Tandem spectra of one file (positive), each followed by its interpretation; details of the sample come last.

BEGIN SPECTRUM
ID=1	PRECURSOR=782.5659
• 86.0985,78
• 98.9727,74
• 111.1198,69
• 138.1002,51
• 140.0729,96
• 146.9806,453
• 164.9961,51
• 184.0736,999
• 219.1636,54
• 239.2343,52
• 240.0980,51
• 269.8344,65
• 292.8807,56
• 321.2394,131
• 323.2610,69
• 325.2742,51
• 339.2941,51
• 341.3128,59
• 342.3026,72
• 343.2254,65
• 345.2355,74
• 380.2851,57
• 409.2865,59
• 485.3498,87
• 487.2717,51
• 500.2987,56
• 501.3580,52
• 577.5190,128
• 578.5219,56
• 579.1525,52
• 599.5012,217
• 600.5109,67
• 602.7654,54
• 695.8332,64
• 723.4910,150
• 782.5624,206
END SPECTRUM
Ion C44H81NO8P+, likely [M+H]+ of C44H80NO8P; structure open. Likely class: Glycerophospholipids. Estimated probability 0.74. Retention time: 280 s.
Peak formulas, by exact mass: 782.5624: precursor; 599.5012: C39H67O4+ (loss of C5H14NO4P); 577.5190: C37H69O4+; 409.2865: C24H42O3P+; 342.3026: C20H40NO3+; 325.2742: C20H37O3+; 184.0736: C5H15NO4P+; 164.9961: C4H6O5P+

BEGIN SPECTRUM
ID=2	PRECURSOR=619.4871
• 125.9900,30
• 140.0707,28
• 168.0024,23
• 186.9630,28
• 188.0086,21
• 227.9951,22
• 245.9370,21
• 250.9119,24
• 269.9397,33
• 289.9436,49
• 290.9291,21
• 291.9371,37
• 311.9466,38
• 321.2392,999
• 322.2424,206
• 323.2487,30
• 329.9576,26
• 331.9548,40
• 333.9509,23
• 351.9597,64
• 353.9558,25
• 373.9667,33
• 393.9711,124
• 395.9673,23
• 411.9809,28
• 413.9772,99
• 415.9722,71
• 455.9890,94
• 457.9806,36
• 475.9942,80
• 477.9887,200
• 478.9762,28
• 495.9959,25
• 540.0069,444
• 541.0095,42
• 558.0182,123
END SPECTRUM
Ion formula C36H68NaO6+; adduct and structure open. Some main peaks are unassigned, so the spectrum may be mixed. Retention time: 282 s.

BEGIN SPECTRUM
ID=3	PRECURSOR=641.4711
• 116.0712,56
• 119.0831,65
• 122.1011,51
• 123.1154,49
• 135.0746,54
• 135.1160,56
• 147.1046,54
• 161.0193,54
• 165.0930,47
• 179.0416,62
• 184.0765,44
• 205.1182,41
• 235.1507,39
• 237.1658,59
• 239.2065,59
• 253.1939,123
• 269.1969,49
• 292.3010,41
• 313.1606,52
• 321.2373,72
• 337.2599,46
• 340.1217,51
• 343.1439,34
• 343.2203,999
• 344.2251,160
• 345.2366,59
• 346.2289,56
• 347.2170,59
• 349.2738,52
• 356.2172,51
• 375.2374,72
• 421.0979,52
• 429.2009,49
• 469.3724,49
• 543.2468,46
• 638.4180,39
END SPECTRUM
Small ions: 116.0712 C5H10NO2+. Tentative formulas, best first: C35H65N2O8+ (score 0.16, explains 84%). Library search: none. Retention time: 285 s.

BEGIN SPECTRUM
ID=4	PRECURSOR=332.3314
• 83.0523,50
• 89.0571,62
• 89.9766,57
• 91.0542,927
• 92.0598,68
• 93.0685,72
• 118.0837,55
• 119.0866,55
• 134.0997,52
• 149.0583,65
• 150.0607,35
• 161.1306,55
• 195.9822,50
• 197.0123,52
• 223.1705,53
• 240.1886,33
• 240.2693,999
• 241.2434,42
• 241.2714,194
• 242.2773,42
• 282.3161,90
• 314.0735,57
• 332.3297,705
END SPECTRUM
Likely Benzyl-dimethyl-tetradecylammonium, CCCCCCCCCCCCCC[N+](C)(C)Cc1ccccc1 or a close isomer (C23H42N, [M]+). Likely class: Benzene and substituted derivatives. This scan alone may not settle the call. Estimated probability 0.90. Retention time: 289 s.
Peak formulas, by exact mass: 332.3297: precursor; 282.3161: C19H40N+ (loss of C4H2); 240.2693: C16H34N+ (loss of C7H8); 119.0866: C9H11+; 91.0542: C7H7+
Candidates for C23H42N [M]+, with the chance of each: Benzyl-dimethyl-tetradecylammonium, CCCCCCCCCCCCCC[N+](C)(C)Cc1ccccc1: 0.90; not listed: 0.10

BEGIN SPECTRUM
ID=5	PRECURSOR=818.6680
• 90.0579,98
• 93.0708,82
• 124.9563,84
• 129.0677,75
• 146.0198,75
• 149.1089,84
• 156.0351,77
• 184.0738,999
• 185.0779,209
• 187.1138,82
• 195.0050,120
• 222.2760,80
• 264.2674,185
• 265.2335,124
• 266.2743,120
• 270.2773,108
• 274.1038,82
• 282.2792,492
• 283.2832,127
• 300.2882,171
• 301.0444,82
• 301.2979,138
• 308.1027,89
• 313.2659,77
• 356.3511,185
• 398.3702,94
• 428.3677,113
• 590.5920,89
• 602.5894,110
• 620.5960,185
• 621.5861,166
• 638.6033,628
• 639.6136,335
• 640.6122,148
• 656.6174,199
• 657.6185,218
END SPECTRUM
Neutral losses: C6H10O5 to 656.6174, C6H12O6 to 638.6033. Small ions: 93.0708 C7H9+. No formula scored well. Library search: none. Retention time: 304 s.

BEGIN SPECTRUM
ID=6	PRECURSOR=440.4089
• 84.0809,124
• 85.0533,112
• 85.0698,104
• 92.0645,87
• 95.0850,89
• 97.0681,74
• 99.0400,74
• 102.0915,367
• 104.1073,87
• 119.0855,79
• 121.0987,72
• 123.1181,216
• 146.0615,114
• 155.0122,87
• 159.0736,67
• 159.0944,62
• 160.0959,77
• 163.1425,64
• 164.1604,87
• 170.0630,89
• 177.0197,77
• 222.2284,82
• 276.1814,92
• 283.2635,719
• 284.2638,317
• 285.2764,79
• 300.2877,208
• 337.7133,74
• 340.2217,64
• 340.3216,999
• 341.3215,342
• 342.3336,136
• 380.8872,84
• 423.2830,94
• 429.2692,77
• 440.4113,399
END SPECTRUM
Ion C27H54NO3+, likely [M+H]+ of C27H53NO3; structure open. Likely class: Fatty Acyls. Estimated probability 0.90. Retention time: 305 s.
Peak formulas, by exact mass: 440.4113: precursor; 341.3215: C25H41+ (loss of C2H13NO3); 340.3216: C21H42NO2+ (loss of C6H12O); 283.2635: C18H35O2+ (loss of C9H19NO); 123.1181: C9H15+; 119.0855: C9H11+; 104.1073: C5H14NO+; 102.0915: C5H12NO+; 95.0850: C7H11+; 84.0809: C5H10N+
Candidates for C27H53NO3 [M+H]+, with the chance of each: CCCCCCCCCCCCCCCC(=O)OCCN1C(C)(C)CC(O)CC1(C)C (in silico): 0.21; not listed: 0.79

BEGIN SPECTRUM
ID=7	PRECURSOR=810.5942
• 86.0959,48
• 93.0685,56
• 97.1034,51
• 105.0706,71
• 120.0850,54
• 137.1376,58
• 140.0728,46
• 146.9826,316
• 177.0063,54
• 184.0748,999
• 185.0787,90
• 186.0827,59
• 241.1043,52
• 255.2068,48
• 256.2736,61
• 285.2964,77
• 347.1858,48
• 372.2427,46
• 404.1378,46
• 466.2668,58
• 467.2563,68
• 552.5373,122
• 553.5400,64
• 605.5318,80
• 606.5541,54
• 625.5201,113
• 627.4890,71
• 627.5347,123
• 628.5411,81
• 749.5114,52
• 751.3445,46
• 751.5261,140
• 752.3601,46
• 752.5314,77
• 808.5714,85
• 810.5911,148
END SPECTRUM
A weak lead: PC 38:4, C46H84NO8P, [M+H]+. Estimated probability 0.55. Retention time: 307 s.
Peak formulas, by exact mass: 751.5261: C43H76O8P+ (loss of C3H9N); 628.5411: C37H75NO4P+ (loss of C9H10O4); 627.5347: C41H71O4+ (loss of C5H14NO4P); 552.5373: C35H70NO3+; 467.2563: C25H40O6P+; 105.0706: C8H9+; 86.0959: C5H12N+

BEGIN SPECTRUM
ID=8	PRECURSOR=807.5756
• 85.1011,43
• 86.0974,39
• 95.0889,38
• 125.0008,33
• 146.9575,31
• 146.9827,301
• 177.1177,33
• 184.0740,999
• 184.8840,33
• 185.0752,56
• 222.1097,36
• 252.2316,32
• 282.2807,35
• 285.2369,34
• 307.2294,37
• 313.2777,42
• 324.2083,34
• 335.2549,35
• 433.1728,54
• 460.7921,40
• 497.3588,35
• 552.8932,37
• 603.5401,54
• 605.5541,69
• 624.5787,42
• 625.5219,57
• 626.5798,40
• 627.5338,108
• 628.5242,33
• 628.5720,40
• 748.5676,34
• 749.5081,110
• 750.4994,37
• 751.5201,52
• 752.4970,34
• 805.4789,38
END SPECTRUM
Ion formula probably C46H81NO8P+. What was isolated is the M+1 isotope of that ion. Estimated probability 0.56. Retention time: 312 s.

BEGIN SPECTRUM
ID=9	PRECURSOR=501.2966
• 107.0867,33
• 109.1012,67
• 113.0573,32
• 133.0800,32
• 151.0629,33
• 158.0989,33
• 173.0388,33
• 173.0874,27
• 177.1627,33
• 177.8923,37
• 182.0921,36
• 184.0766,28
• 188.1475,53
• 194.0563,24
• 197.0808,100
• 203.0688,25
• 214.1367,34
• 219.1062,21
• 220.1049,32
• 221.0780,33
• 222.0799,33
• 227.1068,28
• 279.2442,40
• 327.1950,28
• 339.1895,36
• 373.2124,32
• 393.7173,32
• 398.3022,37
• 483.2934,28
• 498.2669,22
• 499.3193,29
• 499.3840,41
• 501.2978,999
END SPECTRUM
Small ions: 109.1012 C8H13+, 107.0867 C8H11+. No formula scored well. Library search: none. Retention time: 330 s.

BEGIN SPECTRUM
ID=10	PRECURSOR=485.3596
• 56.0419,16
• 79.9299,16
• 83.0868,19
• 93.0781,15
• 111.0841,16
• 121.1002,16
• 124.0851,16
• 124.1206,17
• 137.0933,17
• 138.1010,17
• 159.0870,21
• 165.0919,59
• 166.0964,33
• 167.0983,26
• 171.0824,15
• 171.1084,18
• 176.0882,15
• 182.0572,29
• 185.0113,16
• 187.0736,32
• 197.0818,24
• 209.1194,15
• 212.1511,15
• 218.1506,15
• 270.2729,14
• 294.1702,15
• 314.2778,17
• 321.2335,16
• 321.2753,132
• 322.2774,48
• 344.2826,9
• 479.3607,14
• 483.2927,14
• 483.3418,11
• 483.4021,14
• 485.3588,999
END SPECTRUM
Ion formula probably C29H50NaO4+. This ion alone may not settle the call. Estimated probability 0.73. Retention time: 334 s.
Peak formulas, by exact mass: 485.3588: precursor; 321.2753: C19H38NaO2+ (loss of C10H12O2); 197.0818: C10H13O4+; 187.0736: C10H12NaO2+; 182.0572: C9H10O4+•; 165.0919: C10H13O2+; 137.0933: C7H14NaO+; 83.0868: C6H11+

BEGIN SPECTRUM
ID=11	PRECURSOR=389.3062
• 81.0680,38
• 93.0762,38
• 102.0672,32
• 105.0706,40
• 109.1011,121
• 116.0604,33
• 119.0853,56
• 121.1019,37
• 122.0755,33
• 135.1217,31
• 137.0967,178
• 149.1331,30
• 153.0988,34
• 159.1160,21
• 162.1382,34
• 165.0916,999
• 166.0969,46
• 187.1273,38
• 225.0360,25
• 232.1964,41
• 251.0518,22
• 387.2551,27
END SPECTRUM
Ion C25H41O3+, likely [M+H]+ of C25H40O3; structure open. Estimated probability 0.78. Retention time: 342 s.
Peak formulas, by exact mass: 165.0916: C10H13O2+; 137.0967: C9H13O+; 119.0853: C9H11+; 109.1011: C8H13+; 105.0706: C8H9+
Candidates for C25H40O3 [M+H]+, with the chance of each: CC(=O)C(C)CCCC(C)CCCC1(C)CCc2c(C)c(O)c(C)c(C)c2O1: 0.44; CCCCCCCCCCC1(C)CCc2c(C)c(OC(C)=O)c(C)c(C)c2O1: 0.04; not listed: 0.52

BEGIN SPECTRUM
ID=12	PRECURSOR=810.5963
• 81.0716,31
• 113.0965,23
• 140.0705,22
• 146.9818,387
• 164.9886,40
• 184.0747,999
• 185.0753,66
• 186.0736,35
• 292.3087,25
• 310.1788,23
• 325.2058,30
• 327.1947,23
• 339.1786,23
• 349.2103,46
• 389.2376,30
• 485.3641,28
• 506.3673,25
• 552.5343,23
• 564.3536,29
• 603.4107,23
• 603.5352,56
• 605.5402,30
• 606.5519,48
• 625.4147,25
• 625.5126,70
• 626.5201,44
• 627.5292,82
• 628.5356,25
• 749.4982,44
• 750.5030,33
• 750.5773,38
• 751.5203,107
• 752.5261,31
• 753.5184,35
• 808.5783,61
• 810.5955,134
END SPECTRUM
Ion C46H85NO8P+, likely [M+H]+ of C46H84NO8P; structure open. Likely class: Glycerophospholipids. Estimated probability 0.84. Retention time: 342 s.
Peak formulas, by exact mass: 810.5955: precursor; 603.5352: C39H71O4+

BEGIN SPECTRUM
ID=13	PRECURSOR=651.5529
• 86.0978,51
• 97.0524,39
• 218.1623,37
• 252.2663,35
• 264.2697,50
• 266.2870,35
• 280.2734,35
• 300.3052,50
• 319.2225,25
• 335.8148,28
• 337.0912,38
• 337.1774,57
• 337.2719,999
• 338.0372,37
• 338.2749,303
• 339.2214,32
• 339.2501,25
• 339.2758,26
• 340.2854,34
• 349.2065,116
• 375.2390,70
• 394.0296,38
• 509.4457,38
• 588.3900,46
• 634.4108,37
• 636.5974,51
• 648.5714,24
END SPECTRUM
Ion formula C38H76NaO6+; adduct and structure open. This scan alone may not settle the call. Estimated probability 0.93. Retention time: 347 s.

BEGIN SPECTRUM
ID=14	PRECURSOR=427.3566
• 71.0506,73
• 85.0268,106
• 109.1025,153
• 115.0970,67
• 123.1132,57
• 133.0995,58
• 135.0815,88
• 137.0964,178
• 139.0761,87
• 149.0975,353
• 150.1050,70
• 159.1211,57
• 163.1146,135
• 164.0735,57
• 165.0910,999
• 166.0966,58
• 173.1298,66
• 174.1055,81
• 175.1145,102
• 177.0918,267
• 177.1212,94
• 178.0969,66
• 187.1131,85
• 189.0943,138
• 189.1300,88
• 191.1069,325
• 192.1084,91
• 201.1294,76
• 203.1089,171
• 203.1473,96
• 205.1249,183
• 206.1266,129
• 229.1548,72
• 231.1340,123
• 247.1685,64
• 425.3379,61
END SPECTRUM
Ion formula C29H47O2+; adduct and structure open. This scan alone may not settle the call. Estimated probability 0.94. Retention time: 351 s.
Peak formulas, by exact mass: 247.1685: C16H23O2+ (loss of C13H24); 201.1294: C14H17O+; 191.1069: C12H15O2+; 187.1131: C13H15O+; 177.0918: C11H13O2+; 165.0910: C10H13O2+; 149.0975: C10H13O+; 139.0761: C8H11O2+; 137.0964: C9H13O+; 135.0815: C9H11O+; 109.1025: C8H13+
Candidates for C29H46O2 [M+H]+, with the chance of each: CC(C)=CCCC(C)=CCCC(C)CCCC1(C)CCc2c(C)c(O)c(C)c(C)c2O1: 0.12; C=CC(C(C)CCC=C(C)CCCC(C)C)C1(C)CCc2c(C)c(O)c(C)c(C)c2O1: 0.03; not listed: 0.85

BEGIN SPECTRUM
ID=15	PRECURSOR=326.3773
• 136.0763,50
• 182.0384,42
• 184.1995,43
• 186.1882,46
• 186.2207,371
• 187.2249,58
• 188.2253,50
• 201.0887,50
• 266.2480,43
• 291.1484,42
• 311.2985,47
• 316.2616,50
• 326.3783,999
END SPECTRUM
Ion formula C22H48N+; adduct and structure open. This scan alone may not settle the call. Retention time: 353 s.

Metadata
Organism or sample type: Mus musculus
Mass spectrometer: impact
Genotype: ApoE knockout
Material: feces
Study: ApoE-Knockout Mice Hypoxia Antibiotics
Tags: Fecal, Mouse, Hypoxia
